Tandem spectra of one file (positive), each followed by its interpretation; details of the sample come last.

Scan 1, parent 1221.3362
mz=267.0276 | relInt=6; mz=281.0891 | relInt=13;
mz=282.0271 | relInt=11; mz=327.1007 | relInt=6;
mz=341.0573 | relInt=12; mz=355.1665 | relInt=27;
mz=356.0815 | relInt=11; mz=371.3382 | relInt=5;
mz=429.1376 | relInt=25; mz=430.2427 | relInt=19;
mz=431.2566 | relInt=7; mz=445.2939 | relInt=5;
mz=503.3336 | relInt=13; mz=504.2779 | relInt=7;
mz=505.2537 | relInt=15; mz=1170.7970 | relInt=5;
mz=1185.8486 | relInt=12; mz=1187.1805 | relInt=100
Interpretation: Ion formula probably C62H61O26+. RT = 61.7 min

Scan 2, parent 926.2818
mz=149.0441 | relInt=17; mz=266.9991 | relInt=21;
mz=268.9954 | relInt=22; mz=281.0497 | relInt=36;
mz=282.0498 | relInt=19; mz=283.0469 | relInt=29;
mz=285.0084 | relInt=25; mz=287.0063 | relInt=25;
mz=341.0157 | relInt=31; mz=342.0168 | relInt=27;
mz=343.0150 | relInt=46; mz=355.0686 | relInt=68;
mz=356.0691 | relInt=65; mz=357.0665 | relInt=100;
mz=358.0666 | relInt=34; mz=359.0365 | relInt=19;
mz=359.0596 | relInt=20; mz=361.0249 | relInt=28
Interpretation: By mass alone: 149.0441 C5H9O5+. RT = 62.0 min

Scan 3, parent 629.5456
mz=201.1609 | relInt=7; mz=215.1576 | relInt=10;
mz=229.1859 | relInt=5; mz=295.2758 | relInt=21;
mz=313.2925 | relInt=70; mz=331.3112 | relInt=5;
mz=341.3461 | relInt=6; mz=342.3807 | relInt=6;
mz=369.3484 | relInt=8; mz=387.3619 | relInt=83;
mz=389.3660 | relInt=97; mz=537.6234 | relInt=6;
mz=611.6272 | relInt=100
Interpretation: Ion formula C41H73O4+; adduct and structure open. A better scan would help confirm this. RT = 62.0 min

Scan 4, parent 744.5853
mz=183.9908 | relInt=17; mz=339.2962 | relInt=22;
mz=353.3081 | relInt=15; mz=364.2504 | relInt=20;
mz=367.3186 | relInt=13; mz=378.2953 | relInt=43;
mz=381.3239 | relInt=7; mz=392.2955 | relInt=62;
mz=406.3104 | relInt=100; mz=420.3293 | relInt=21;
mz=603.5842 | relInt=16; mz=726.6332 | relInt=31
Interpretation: Ion formula probably C42H83NO7P+. RT = 62.1 min

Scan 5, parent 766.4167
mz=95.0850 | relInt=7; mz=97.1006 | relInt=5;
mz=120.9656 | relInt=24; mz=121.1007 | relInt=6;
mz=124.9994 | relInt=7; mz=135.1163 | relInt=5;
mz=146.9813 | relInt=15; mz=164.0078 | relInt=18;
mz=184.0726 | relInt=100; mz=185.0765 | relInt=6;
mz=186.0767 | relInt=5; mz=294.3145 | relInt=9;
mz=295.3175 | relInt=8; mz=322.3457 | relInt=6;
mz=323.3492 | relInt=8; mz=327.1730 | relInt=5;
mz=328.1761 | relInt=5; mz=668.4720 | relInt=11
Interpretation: By mass alone: 121.1007 C9H13+, 95.0850 C7H11+. RT = 62.2 min

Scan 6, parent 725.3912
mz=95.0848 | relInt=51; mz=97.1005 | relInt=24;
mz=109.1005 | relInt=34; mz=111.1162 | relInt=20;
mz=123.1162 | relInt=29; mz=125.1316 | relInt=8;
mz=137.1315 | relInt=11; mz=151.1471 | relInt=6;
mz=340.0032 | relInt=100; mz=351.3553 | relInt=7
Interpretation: By mass alone: 151.1471 C11H19+, 137.1315 C10H17+, 125.1316 C9H17+, 123.1162 C9H15+, 111.1162 C8H15+, 109.1005 C8H13+, 97.1005 C7H13+, 95.0848 C7H11+. RT = 62.3 min

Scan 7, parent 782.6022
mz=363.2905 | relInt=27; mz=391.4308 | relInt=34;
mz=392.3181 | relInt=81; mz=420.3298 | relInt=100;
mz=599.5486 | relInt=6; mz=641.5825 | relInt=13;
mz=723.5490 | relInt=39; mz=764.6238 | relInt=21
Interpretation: Ion formula C45H85NO7P+; adduct and structure open. A better scan would help confirm this. RT = 62.4 min

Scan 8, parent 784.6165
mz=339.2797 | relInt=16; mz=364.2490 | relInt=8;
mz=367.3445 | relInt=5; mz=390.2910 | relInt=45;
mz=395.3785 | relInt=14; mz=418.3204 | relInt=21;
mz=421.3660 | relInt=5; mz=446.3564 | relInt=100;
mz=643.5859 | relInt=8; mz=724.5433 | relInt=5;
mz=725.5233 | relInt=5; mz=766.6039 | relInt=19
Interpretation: Ion formula probably C45H87NO7P+. RT = 63.1 min

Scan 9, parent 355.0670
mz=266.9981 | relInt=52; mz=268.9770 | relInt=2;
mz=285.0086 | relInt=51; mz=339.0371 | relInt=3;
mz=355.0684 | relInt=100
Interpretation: Likely siloxane background ion. Confidence 0.95. RT = 63.1 min

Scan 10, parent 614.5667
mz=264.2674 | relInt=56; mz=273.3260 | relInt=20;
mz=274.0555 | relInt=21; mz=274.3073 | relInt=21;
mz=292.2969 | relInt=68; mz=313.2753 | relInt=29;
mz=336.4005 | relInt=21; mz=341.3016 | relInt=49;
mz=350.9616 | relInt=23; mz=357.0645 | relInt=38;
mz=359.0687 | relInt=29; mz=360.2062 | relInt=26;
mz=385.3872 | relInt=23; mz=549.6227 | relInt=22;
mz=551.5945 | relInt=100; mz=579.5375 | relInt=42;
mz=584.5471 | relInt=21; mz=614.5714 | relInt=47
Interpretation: Ion formula probably C37H76NO5+. RT = 63.3 min

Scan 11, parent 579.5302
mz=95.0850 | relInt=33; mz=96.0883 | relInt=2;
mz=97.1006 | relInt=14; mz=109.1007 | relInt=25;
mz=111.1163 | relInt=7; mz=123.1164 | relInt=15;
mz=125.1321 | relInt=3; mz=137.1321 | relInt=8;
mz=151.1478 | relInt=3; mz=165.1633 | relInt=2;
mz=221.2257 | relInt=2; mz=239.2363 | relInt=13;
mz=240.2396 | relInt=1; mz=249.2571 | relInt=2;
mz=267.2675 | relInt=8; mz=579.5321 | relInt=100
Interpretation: Ion formula probably C37H71O4+. RT = 63.4 min.
Peak formulas, by exact mass: 95.0850 = C7H11+; 97.1006 = C7H13+; 109.1007 = C8H13+; 111.1163 = C8H15+; 123.1164 = C9H15+; 125.1321 = C9H17+; 137.1321 = C10H17+; 151.1478 = C11H19+; 165.1633 = C12H21+; 221.2257 = C16H29+; 239.2363 = C16H31O+; 249.2571 = C18H33+; 267.2675 = C18H35O+; 579.5321 = precursor

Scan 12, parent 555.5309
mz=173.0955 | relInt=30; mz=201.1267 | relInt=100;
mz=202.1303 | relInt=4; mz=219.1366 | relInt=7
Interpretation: Ion formula probably C35H71O4+. A better scan would help confirm this. RT = 63.4 min

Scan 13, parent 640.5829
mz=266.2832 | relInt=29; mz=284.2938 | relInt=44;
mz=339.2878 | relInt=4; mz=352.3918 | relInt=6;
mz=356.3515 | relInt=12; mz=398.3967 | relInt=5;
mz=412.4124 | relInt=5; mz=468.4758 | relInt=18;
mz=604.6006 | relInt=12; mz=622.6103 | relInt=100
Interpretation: Ion formula C39H78NO5+; adduct and structure open. RT = 63.5 min

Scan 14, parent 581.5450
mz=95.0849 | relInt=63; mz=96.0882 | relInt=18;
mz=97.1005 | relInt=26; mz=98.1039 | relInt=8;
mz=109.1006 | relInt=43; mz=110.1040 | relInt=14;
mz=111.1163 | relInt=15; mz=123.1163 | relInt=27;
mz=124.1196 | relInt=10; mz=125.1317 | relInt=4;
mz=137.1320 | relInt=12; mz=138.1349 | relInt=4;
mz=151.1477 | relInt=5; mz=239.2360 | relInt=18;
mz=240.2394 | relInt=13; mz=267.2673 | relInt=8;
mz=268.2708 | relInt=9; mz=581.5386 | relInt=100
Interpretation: By mass alone: 151.1477 C11H19+, 137.1320 C10H17+, 125.1317 C9H17+, 123.1163 C9H15+, 111.1163 C8H15+, 109.1006 C8H13+, 97.1005 C7H13+, 95.0849 C7H11+. Tentative formulas, best first: C37H73O4+ (score 0.38, explains 63%). RT = 63.6 min

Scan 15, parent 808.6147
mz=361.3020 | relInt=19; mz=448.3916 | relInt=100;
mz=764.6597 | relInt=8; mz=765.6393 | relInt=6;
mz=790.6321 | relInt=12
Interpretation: Ion formula C47H87NO7P+; adduct and structure open. A better scan would help confirm this. Confidence 0.97. RT = 63.7 min.
Peak formulas, by exact mass: 448.3916 = C25H55NO3P+

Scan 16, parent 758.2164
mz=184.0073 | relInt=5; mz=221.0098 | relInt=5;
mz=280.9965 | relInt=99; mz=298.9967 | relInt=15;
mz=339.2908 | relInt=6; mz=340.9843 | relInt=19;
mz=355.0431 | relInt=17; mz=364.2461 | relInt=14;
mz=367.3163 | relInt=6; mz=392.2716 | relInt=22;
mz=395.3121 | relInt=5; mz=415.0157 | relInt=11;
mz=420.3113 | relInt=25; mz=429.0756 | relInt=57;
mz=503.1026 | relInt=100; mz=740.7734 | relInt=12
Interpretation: Likely siloxane background ion. A better scan would help confirm this. Confidence 0.93. RT = 63.9 min

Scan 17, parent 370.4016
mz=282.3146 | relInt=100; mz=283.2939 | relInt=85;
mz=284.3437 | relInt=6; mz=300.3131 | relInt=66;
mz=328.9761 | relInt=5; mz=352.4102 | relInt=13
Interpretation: Ion formula probably C24H52NO+. Much of the strong signal is not assigned to this ion. RT = 64.0 min

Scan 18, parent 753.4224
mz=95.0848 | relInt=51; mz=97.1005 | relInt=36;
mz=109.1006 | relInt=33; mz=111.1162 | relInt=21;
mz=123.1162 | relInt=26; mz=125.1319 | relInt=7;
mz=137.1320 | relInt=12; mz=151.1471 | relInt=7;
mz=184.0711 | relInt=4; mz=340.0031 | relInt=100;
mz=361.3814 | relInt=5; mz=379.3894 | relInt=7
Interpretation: By mass alone: 151.1471 C11H19+, 137.1320 C10H17+, 125.1319 C9H17+, 123.1162 C9H15+, 111.1162 C8H15+, 109.1006 C8H13+, 97.1005 C7H13+, 95.0848 C7H11+. RT = 64.2 min

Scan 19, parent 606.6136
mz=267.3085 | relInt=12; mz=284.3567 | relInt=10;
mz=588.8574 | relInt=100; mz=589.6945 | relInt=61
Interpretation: Ion formula C40H80NO2+; adduct and structure open. A better scan would help confirm this. Much of the strong signal is not assigned to this ion. RT = 64.2 min

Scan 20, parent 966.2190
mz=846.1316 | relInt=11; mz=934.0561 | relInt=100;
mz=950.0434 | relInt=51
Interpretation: Likely siloxane background ion. A better scan would help confirm this. Confidence 0.93. RT = 64.4 min

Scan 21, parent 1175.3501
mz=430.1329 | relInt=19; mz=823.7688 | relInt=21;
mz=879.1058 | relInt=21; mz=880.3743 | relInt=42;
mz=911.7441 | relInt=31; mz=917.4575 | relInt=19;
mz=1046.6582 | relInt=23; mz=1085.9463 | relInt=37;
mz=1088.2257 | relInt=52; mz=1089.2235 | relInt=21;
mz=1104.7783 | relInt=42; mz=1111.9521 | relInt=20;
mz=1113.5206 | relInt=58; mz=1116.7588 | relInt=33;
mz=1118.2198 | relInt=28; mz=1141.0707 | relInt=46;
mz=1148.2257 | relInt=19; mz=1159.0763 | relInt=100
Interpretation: Ion formula probably C56H64NaO26+. Much of the strong signal is not assigned to this ion. RT = 64.5 min

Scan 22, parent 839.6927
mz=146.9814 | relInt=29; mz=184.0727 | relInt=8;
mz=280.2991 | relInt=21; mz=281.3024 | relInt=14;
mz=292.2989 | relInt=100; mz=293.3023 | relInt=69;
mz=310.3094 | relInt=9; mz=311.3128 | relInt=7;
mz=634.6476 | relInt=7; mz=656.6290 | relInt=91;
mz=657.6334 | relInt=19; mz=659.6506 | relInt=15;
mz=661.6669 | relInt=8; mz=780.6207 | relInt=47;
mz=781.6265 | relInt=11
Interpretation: Tentatively the lipid SM 42:0;O2 (C47H97N2O6P, [M+Na]+). Confidence 0.59. RT = 64.5 min.
Peak formulas, by exact mass: 146.9814 = C2H5NaO4P+; 280.2991 = C19H38N+; 292.2989 = C20H38N+; 310.3094 = C20H40NO+; 634.6476 = C42H84NO2+; 780.6207 = C44H88NNaO6P+ loss of C3H9N

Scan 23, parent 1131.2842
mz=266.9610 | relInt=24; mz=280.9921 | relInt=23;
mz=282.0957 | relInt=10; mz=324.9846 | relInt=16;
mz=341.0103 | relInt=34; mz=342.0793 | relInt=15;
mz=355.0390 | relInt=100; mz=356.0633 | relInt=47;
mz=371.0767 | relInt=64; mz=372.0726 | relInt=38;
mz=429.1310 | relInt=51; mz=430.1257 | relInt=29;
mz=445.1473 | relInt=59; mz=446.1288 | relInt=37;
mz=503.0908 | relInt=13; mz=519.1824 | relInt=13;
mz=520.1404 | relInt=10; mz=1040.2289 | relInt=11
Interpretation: Likely siloxane background ion. A better scan would help confirm this. Confidence 0.93. RT = 64.7 min

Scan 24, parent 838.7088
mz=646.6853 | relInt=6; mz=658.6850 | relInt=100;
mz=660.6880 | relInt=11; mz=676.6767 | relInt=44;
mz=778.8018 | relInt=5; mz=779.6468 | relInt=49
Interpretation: Ion formula C50H96NO8+; adduct and structure open. A better scan would help confirm this. RT = 64.8 min

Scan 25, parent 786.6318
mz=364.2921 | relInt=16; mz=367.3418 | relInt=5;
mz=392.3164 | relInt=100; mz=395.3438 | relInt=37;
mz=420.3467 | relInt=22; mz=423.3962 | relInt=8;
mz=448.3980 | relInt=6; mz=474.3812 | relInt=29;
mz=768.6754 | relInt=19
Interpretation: Ion formula probably C45H89NO7P+. RT = 65.0 min

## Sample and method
Sample origin: Homo sapiens
Acquired on: LTQ Orbitrap Velos
Sample metadata: method: lipidomics, positive mode; material: Calu-3 2B4 cells; treatment: MERS-CoV expressing RFP infection; time: 0 hours
Dataset: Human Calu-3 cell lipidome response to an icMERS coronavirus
